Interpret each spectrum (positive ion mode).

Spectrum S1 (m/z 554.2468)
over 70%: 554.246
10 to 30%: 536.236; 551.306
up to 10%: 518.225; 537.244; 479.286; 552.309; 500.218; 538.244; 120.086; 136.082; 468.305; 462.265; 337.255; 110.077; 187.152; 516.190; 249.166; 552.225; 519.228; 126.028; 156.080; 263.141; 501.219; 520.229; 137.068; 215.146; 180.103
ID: Mass differences fit H2O to 536.236, 2 H2O to 518.225, 3 H2O to 500.218. No confident formula. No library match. Retention 4.2 min.

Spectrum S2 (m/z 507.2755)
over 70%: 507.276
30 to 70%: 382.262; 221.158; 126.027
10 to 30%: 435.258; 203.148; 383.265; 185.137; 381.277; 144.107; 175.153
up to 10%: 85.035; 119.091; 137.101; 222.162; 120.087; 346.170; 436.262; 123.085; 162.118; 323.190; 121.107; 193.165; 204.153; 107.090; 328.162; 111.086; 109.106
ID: Ion formula probably C23H43N2O8S+. Estimated probability 0.51. Retention 4.2 min.
Annotated peaks: 507.276 = precursor | 435.258 = C20H39N2O6S+ | 346.170 = C16H28NO5S+ | 328.162 = C16H26NO4S+ | 221.158 = C11H25O2S+ | 203.148 = C11H23OS+ | 185.137 = C11H21S+ | 119.091 = C6H15S+

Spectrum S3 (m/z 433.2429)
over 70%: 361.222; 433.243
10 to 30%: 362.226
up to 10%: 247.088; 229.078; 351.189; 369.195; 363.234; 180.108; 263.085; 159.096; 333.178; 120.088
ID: Likely formula C19H38O9 ([M+Na]+, ion C19H38NaO9+). Estimated probability 0.71. Retention 4.3 min.
Chance of each structure for C19H38O9 [M+Na]+: 0.23 CCCCOCCOCCOCCOCCOCCOCCOCCC(=O)O | 0.77 not listed

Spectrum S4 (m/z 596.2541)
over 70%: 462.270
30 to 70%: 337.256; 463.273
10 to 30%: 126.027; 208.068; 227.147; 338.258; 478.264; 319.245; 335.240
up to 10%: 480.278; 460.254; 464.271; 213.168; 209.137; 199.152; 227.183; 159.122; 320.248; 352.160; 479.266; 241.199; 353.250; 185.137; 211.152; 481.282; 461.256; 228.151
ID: [M+H]+ of C26H45NO10S2; a weak lead is 3-Sulfocholyltaurine, CC(CCC(=O)NCCS(=O)(=O)O)C1CCC2C3C(O)CC4CC(OS(=O)(=O)O)CCC4(C)C3CC(O)C12C or something close to it. Likely class: Steroids and steroid derivatives. Estimated probability 0.52. Retention 4.1 min.
Chance of each structure for C26H45NO10S2 [M+H]+: 0.40 3-Sulfocholyltaurine, CC(CCC(=O)NCCS(=O)(=O)O)C1CCC2C3C(O)CC4CC(OS(=O)(=O)O)CCC4(C)C3CC(O)C12C | 0.13 CC(CCC(=O)NCCS(=O)(=O)O)C1CCC2C3C(OS(=O)(=O)O)CC4CC(O)CCC4(C)C3CC(O)C12C | 0.06 CC(CCC(=O)NCCS(=O)(=O)O)C1CCC2C3C(OS(=O)(=O)O)C(O)C4CC(O)CCC4(C)C3CCC12C | 0.41 not listed
Annotated peaks: 227.183 = C14H27S+ | 227.147 = C13H23OS+ | 213.168 = C13H25S+ | 209.137 = C13H21S+ | 199.152 = C12H23S+ | 159.122 = C9H19S+

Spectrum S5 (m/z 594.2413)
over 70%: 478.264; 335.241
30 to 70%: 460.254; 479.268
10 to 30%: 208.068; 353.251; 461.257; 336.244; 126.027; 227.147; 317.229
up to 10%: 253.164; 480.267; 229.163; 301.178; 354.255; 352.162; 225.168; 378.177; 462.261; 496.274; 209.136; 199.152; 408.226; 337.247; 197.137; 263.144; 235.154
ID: Likely formula C26H43NO10S2 ([M+H]+, ion C26H44NO10S2+). Likely class: Steroids and steroid derivatives. Estimated probability 0.86. Retention 4.1 min.
Chance of each structure for C26H43NO10S2 [M+H]+: 0.04 CC(CCC(=O)NCCS(=O)(=O)O)C1CCC2C3C(=O)CC4CC(OS(=O)(=O)O)CCC4(C)C3CC(O)C12C (in silico) | 0.03 CC(CCC(=O)NCCS(=O)(=O)O)C1CCC2C3C(OS(=O)(=O)O)CC4CC(=O)CCC4(C)C3CC(O)C12C (in silico) | 0.03 CC(CCC(=O)NCCS(=O)(=O)O)C1CCC2C3C(O)CC4CC(=O)CCC4(C)C3CC(OS(=O)(=O)O)C12C (in silico) | 0.90 not listed
Annotated peaks: 496.274 = C26H42NO6S+ | 229.163 = C13H25OS+ | 227.147 = C13H23OS+ | 225.168 = C14H25S+ | 209.136 = C13H21S+ | 199.152 = C12H23S+

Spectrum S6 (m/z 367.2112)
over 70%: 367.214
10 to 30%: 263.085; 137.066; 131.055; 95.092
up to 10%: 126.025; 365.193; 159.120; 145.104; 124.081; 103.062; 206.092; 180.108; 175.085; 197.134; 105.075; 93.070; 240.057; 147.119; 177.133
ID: By mass alone: 147.119 C11H15+, 93.070 C7H9+. No confident formula. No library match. Retention 4.6 min.

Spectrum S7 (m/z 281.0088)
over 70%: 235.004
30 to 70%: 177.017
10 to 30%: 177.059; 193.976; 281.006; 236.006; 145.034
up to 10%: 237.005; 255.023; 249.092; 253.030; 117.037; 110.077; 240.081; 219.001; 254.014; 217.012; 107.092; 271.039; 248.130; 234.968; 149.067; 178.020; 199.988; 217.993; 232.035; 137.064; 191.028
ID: Mass differences fit CH2O2 to 235.004. Tentative formulas, best first: C7H9N2O8S+ (score 0.42, explains 51%). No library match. Retention 4.3 min.

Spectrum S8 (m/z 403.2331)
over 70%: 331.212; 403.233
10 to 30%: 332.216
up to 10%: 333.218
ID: Likely formula C18H36O8 ([M+Na]+, ion C18H36NaO8+). Estimated probability 0.85. Retention 4.5 min.
Chance of each structure for C18H36O8 [M+Na]+: 0.30 CC(O)COC(C)COC(C)COC(C)COC(C)COCCC(=O)O | 0.12 CCC(C)COCCOCCOCCOCCOCCOCCC(=O)O | 0.03 CC(O)COC(C)COC(C)COC(C)COC(C)COC(C)C(=O)O (in silico) | 0.55 not listed

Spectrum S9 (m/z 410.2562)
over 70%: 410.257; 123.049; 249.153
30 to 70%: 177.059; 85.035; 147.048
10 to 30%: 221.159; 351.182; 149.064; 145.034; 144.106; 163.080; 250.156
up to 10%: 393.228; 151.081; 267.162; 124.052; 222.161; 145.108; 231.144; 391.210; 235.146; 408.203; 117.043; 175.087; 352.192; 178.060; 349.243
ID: Ion formula probably C22H36NO6+. Much of the strong signal is not assigned to this ion. Retention 4.3 min.

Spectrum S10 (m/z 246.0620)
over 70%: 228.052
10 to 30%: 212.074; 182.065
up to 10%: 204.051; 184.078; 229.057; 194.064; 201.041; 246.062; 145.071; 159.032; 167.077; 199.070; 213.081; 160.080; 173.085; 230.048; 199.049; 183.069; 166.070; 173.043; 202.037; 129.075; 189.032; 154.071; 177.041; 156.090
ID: Ion formula probably C13H12NO2S+. This scan alone may not settle the call. Retention 4.4 min.

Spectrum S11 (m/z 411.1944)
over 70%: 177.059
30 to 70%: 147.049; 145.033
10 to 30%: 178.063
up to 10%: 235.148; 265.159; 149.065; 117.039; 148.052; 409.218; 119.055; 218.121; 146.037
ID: [M+H]+ of C23H26N2O5, probably COc1cc(C=CC(=O)NCCCCNC(=O)C=Cc2ccc(O)cc2)ccc1O. Likely class: Cinnamic acids and derivatives. This scan alone may not settle the call. Estimated probability 0.74. Retention 4.2 min.
Chance of each structure for C23H26N2O5 [M+H]+: 0.74 COc1cc(C=CC(=O)NCCCCNC(=O)C=Cc2ccc(O)cc2)ccc1O | 0.26 not listed
Annotated peaks: 265.159 = C19H21O+ | 235.148 = C18H19+

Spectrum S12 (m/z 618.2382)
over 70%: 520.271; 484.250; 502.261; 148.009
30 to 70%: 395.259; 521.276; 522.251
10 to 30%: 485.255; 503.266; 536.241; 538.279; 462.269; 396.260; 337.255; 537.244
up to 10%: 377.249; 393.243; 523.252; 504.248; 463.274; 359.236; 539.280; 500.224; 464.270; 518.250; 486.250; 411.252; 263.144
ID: Composition C26H45NNaO10S2+; not identified further. Likely class: Steroids and steroid derivatives. Estimated probability 0.99. Retention 4.2 min.
Annotated peaks: 536.241 = C24H42NO8S2+ | 522.251 = C25H41NNaO7S+

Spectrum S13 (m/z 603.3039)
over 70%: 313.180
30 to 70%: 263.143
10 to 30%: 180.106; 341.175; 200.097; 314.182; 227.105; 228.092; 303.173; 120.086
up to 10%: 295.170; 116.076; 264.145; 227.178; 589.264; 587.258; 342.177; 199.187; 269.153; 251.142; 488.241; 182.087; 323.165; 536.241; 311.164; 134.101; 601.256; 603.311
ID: Ion formula probably C30H43N4O9+. Estimated probability 0.53. Retention 4.6 min.
Annotated peaks: 603.311 = precursor | 536.241 = C29H34N3O7+ | 488.241 = C25H34N3O7+ | 251.142 = C13H19N2O3+ | 227.178 = C12H23N2O2+ | 227.105 = C10H15N2O4+

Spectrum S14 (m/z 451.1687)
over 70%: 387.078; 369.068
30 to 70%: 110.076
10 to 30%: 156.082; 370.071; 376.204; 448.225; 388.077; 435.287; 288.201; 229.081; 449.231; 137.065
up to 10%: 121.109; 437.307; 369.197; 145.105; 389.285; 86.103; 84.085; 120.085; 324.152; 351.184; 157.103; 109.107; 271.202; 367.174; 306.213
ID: By mass alone: 157.103 C12H13+, 156.082 C11H10N+. No confident formula. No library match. Retention 4.3 min.

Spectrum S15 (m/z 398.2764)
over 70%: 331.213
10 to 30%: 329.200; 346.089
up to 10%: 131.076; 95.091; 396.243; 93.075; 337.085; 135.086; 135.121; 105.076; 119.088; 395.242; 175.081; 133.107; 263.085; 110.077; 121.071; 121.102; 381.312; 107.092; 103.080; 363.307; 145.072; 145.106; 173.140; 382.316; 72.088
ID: Likely formula C18H36O8 ([M+NH4]+, ion C18H40NO8+). This ion alone may not settle the call. Estimated probability 0.78. Retention 4.5 min.
Annotated peaks: 331.213 = C17H31O6+

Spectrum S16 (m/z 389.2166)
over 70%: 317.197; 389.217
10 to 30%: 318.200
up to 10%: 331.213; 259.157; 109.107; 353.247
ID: Tentatively CCCCOCCOCCOCCOCCOCCOCCC(=O)O (C17H34O8, [M+Na]+). This scan alone may not settle the call. Estimated probability 0.63. Retention 4.2 min.
Chance of each structure for C17H34O8 [M+Na]+: 0.63 CCCCOCCOCCOCCOCCOCCOCCC(=O)O | 0.37 not listed

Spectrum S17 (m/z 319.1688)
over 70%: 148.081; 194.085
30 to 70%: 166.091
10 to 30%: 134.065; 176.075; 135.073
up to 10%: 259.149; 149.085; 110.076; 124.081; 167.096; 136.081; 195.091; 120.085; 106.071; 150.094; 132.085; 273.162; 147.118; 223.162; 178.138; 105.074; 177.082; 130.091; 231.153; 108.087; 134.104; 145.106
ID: Composition C17H23N2O4+; not identified further. This scan alone may not settle the call. Much of the strong signal is not assigned to this ion. Retention 4.1 min.

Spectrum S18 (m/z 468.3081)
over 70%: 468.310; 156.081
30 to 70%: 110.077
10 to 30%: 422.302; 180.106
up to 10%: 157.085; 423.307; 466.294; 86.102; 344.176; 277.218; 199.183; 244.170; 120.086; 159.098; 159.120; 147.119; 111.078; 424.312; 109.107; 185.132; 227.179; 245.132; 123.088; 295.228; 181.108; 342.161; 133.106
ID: Likely formula C24H41N3O6 ([M+H]+, ion C24H42N3O6+). This scan alone may not settle the call. Estimated probability 0.72. Retention 4.3 min.
Annotated peaks: 468.310 = precursor | 422.302 = C23H40N3O4+ | 277.218 = C18H29O2+ | 244.170 = C16H22NO+ | 199.183 = C11H23N2O+ | 156.081 = C11H10N+ | 147.119 = C11H15+

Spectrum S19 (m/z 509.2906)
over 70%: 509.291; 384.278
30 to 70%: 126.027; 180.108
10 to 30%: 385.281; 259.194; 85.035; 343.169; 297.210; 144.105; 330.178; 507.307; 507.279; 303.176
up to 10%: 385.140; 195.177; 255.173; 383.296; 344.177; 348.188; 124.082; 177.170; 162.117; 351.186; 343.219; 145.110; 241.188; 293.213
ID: Likely formula C23H44N2O8S ([M+H]+, ion C23H45N2O8S+). Estimated probability 0.78. Retention 4.4 min.
Chance of each structure for C23H44N2O8S [M+H]+: 0.23 C[N+](C)(C)CC(CC(=O)[O-])OC(=O)CCCCCCCCCCCCC(=O)NCCS(=O)(=O)O (in silico) | 0.77 not listed
Annotated peaks: 509.291 = precursor | 384.278 = C21H38NO5+ | 383.296 = C21H39N2O4+ | 351.186 = C16H31O6S+ | 348.188 = C16H30NO5S+ | 344.177 = C13H30NO7S+ | 330.178 = C16H28NO4S+ | 303.176 = C14H27N2O3S+ | 293.213 = C18H29O3+ | 259.194 = C14H27O4+ | 255.173 = C13H23N2O3+ | 195.177 = C13H23O+ | 180.108 = C7H18NO2S+

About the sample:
Organism: Mus musculus
Mass spectrometer: impact
Study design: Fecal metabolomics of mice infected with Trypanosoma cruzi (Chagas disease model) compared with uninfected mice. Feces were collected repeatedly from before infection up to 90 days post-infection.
Treatment: uninfected control
Infection phase: post
Material: feces
Method: LC-MS C18 positive ESI, maXis Impact
Latitude and longitude as deposited: 32.84 N, 117.26 W
Health: healthy
Extract: 50% methanol
Time: day 90 post-infection
Accession: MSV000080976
